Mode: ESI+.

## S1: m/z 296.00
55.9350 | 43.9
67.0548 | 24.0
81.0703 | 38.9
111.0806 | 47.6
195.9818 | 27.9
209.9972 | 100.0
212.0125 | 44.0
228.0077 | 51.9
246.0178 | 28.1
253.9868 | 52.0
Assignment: Likely iron adduct ion: FeC12H11NO3Na+. RT 230 s.

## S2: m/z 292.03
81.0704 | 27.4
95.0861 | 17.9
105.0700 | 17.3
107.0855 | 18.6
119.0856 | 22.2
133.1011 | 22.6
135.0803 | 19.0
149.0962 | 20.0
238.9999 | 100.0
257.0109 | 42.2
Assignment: Low-mass fragments fit 81.0704 C6H9+. No formula scored well. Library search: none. RT 231 s.

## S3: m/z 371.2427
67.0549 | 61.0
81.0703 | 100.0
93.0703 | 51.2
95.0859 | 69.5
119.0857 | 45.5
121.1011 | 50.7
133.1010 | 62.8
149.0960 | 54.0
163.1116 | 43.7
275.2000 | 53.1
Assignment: Low-mass fragments fit 119.0857 C9H11+, 95.0859 C7H11+, 93.0703 C7H9+, 81.0703 C6H9+, 67.0549 C5H7+. No formula scored well. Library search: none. RT 232 s.

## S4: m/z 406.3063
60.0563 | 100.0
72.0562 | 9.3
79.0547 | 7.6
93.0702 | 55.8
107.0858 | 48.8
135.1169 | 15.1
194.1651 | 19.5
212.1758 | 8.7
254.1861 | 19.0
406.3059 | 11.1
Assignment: Low-mass fragments fit 107.0858 C8H11+, 93.0702 C7H9+, 79.0547 C6H7+. No formula scored well. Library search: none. RT 233 s.

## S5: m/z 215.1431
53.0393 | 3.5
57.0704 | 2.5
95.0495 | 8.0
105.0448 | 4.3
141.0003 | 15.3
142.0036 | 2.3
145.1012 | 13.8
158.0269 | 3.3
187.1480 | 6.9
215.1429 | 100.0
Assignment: Low-mass fragments fit 145.1012 C11H13+, 95.0495 C6H7O+, 57.0704 C4H9+, 53.0393 C4H5+. No formula scored well. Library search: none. RT 239 s.

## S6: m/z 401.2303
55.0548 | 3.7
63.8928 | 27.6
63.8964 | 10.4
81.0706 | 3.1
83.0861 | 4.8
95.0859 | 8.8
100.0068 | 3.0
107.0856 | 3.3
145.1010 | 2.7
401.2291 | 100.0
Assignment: Low-mass fragments fit 145.1010 C11H13+, 107.0856 C8H11+, 95.0859 C7H11+, 83.0861 C6H11+, 81.0706 C6H9+, 55.0548 C4H7+. No formula scored well. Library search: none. RT 243 s.

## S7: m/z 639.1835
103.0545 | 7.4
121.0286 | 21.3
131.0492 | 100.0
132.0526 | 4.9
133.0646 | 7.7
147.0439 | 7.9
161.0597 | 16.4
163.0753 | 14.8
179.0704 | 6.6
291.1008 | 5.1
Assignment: Low-mass fragments fit 103.0545 C8H7+. No formula scored well. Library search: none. RT 247 s.

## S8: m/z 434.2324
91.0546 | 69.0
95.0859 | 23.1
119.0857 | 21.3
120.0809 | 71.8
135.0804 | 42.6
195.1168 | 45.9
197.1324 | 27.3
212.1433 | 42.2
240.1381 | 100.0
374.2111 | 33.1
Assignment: Low-mass fragments fit 120.0809 C8H10N+, 119.0857 C9H11+, 95.0859 C7H11+, 91.0546 C7H7+. Commonly read as 120.0809 (phenylalanine immonium), 91.0546 (benzyl or tropylium), though other structures fit. No formula scored well. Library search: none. RT 249 s.

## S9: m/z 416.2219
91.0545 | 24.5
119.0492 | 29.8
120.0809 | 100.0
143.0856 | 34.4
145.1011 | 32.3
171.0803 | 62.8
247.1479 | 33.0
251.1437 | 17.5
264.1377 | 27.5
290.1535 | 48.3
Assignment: Low-mass fragments fit 145.1011 C11H13+, 143.0856 C11H11+, 120.0809 C8H10N+, 91.0545 C7H7+. Commonly read as 120.0809 (phenylalanine immonium), 91.0545 (benzyl or tropylium), though other structures fit. No formula scored well. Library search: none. RT 250 s.

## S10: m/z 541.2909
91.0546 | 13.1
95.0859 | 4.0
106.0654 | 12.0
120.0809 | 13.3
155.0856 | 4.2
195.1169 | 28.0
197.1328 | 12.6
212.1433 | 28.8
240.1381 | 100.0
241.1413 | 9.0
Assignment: Low-mass fragments fit 120.0809 C8H10N+, 106.0654 C7H8N+, 91.0546 C7H7+. No formula scored well. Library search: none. RT 250 s.

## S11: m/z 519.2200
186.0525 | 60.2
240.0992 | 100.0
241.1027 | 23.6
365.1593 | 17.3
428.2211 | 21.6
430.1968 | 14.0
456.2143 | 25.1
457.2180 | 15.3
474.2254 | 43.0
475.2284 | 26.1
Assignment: Likely Cytochalasine, CC1CC=CC2C3OC3(C)C(C)C3C(Cc4ccccc4)NC(=O)C23OC(=O)OC=CC(C)(O)C1=O or a close isomer (C28H33NO7, [M+Na]+). The selected precursor is its M+1 isotope peak. RT 250 s.

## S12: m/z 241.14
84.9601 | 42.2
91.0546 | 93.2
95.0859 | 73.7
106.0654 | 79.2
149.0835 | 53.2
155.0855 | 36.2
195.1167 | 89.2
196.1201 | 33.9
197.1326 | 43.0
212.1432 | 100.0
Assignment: No formula scored well. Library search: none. RT 251 s.

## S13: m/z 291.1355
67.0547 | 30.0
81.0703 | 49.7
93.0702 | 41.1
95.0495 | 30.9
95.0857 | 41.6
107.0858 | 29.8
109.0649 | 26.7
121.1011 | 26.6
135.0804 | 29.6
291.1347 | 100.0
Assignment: Low-mass fragments fit 107.0858 C8H11+, 95.0857 C7H11+, 95.0495 C6H7O+, 93.0702 C7H9+, 81.0703 C6H9+, 67.0547 C5H7+. No formula scored well. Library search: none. RT 252 s.

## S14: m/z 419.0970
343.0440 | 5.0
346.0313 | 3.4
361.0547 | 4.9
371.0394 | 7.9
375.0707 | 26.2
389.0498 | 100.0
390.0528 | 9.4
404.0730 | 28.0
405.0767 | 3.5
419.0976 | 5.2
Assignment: No formula scored well. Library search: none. RT 253 s.

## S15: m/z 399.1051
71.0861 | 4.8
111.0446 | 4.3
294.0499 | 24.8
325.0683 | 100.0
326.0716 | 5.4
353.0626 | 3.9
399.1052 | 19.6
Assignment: No formula scored well. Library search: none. RT 254 s.

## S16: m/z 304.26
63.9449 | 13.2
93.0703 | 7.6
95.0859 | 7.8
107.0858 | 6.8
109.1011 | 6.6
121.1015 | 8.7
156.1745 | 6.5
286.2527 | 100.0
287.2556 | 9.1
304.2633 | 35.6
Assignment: Low-mass fragments fit 156.1745 C10H22N+, 109.1011 C8H13+, 95.0859 C7H11+, 93.0703 C7H9+. No formula scored well. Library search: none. RT 256 s.

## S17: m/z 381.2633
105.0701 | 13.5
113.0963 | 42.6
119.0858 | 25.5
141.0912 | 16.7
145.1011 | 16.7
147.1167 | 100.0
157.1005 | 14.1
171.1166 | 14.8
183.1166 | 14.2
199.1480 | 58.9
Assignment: Low-mass fragments fit 171.1166 C13H15+, 145.1011 C11H13+, 119.0858 C9H11+, 105.0701 C8H9+. No formula scored well. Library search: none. RT 264 s.

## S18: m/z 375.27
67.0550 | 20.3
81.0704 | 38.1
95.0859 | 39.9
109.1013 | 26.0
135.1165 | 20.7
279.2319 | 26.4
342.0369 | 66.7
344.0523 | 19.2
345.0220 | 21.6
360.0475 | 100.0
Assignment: Low-mass fragments fit 109.1013 C8H13+, 95.0859 C7H11+, 81.0704 C6H9+, 67.0550 C5H7+. No formula scored well. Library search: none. RT 265 s.

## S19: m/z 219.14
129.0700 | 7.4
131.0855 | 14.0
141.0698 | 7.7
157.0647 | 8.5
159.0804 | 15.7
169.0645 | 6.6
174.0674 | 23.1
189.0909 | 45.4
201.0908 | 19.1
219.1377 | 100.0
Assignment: Low-mass fragments fit 129.0700 C10H9+. No formula scored well. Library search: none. RT 272 s.

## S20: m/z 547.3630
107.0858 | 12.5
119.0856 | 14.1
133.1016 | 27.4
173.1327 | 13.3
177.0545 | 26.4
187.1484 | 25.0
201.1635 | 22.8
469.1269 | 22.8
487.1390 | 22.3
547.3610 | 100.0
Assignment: Low-mass fragments fit 173.1327 C13H17+, 119.0856 C9H11+, 107.0858 C8H11+. No formula scored well. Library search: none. RT 278 s.

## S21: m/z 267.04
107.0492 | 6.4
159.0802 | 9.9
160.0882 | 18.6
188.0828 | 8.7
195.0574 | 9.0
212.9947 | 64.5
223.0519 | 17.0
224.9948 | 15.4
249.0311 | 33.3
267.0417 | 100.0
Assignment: No formula scored well. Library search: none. RT 278 s.

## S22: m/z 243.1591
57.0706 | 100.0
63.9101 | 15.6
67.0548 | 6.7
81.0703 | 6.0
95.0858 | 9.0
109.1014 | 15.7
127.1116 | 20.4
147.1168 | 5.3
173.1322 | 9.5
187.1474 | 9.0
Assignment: Low-mass fragments fit 109.1014 C8H13+, 95.0858 C7H11+, 81.0703 C6H9+, 67.0548 C5H7+, 57.0706 C4H9+. No formula scored well. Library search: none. RT 279 s.

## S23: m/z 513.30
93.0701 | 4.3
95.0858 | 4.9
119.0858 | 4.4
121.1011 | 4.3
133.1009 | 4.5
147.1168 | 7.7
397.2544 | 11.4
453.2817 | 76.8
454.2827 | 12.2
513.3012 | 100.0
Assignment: Low-mass fragments fit 119.0858 C9H11+, 95.0858 C7H11+, 93.0701 C7H9+. No formula scored well. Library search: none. RT 280 s.

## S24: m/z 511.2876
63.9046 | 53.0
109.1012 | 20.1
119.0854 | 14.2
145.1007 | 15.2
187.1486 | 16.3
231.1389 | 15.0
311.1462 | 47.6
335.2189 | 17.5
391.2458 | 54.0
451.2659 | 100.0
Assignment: Low-mass fragments fit 145.1007 C11H13+, 119.0854 C9H11+, 109.1012 C8H13+. No formula scored well. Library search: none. RT 287 s.

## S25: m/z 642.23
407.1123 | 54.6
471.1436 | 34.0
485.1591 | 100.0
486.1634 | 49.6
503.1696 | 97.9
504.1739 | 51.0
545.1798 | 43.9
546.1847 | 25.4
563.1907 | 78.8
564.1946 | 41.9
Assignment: Ion C33H37O13+, likely [M+H]+ of C33H36O13; structure open. The selected precursor is its M+1 isotope peak. RT 288 s.

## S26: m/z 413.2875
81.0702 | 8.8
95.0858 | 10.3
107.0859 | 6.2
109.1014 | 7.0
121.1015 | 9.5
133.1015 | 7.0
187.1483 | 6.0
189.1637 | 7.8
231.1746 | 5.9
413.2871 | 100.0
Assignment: Low-mass fragments fit 109.1014 C8H13+, 107.0859 C8H11+, 95.0858 C7H11+, 81.0702 C6H9+. No formula scored well. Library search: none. RT 294 s.

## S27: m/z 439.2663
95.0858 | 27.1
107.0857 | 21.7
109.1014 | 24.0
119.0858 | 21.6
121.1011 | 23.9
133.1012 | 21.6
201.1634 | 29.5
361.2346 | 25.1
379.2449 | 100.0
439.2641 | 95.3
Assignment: Low-mass fragments fit 119.0858 C9H11+, 109.1014 C8H13+, 107.0857 C8H11+, 95.0858 C7H11+. No formula scored well. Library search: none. RT 296 s.

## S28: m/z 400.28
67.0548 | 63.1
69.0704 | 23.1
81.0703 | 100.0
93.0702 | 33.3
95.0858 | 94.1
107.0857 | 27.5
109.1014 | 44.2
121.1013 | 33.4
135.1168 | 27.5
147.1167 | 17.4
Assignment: Low-mass fragments fit 109.1014 C8H13+, 107.0857 C8H11+, 95.0858 C7H11+, 93.0702 C7H9+, 81.0703 C6H9+, 69.0704 C5H9+, 67.0548 C5H7+. No formula scored well. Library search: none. RT 296 s.

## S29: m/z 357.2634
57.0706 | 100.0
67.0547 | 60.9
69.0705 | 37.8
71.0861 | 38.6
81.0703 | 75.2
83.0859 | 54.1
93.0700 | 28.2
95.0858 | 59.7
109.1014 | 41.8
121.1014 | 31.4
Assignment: Low-mass fragments fit 109.1014 C8H13+, 95.0858 C7H11+, 93.0700 C7H9+, 83.0859 C6H11+, 81.0703 C6H9+, 71.0861 C5H11+, 69.0705 C5H9+, 67.0547 C5H7+, 57.0706 C4H9+. No formula scored well. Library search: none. RT 297 s.

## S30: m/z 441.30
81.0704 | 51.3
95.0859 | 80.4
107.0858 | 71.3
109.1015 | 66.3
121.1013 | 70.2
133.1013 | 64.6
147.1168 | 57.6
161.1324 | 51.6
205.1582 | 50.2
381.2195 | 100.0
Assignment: Low-mass fragments fit 161.1324 C12H17+, 109.1015 C8H13+, 107.0858 C8H11+, 95.0859 C7H11+, 81.0704 C6H9+. No formula scored well. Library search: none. RT 298 s.

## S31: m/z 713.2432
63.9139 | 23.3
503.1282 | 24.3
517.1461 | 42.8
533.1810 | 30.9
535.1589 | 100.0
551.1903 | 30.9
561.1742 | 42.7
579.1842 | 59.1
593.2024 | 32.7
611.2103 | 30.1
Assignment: No formula scored well. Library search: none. RT 298 s.

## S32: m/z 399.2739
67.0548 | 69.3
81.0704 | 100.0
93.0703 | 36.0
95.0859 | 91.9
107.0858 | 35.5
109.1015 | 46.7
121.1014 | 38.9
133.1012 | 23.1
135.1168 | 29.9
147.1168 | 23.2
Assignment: Low-mass fragments fit 109.1015 C8H13+, 107.0858 C8H11+, 95.0859 C7H11+, 93.0703 C7H9+, 81.0704 C6H9+, 67.0548 C5H7+. No formula scored well. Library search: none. RT 299 s.

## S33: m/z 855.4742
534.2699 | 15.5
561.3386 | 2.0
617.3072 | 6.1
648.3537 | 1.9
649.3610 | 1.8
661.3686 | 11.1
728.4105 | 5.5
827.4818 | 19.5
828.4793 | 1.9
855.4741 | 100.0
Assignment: No formula scored well. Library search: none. RT 302 s.

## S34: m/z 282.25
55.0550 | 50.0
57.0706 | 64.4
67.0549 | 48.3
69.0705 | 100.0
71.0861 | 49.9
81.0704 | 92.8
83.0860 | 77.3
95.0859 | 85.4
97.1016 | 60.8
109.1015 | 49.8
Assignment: Low-mass fragments fit 81.0704 C6H9+, 71.0861 C5H11+, 69.0705 C5H9+, 67.0549 C5H7+, 57.0706 C4H9+, 55.0550 C4H7+. No formula scored well. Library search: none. RT 313 s.

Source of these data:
Source: Euphorbiaceae
Instrument: Q-Exactive Plus
Preparation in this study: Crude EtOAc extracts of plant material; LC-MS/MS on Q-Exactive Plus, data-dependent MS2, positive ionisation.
Extract: ethyl acetate
Setting: New Caledonia
Method: Q-Exactive Plus, ddMS2, positive mode
Material: plant crude extract
Project: New Caledonian Euphorbiaceae part2
